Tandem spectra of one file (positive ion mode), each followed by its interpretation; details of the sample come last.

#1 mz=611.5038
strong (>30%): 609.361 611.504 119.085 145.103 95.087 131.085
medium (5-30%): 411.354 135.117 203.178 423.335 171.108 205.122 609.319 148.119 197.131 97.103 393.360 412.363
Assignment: By mass alone: 135.117 C10H15+, 119.085 C9H11+. Observed at 415 s.

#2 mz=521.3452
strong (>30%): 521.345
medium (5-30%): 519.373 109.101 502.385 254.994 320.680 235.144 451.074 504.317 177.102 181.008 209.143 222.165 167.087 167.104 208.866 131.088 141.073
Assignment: Mass differences fit NH3 to 504.317. By mass alone: 109.101 C8H13+. Observed at 416 s.

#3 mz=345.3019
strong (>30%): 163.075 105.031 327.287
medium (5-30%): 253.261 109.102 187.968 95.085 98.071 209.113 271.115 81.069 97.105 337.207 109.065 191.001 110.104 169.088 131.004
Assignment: By mass alone: 109.102 C8H13+, 98.071 C4H8N3+, 95.085 C7H11+, 81.069 C6H9+. Observed at 416 s.

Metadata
Source: Homo sapiens
Mass spectrometer: maXis
Material: stool
Extract: 90% ethanol
Cesarean delivery: No
Clinical group: rotavirus vaccine non-responder
Treatment: antibiotic use: <1 month
Data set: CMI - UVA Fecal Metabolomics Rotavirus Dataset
Tags: CMI, GNPS, Fecal, Metabolomics
Accession: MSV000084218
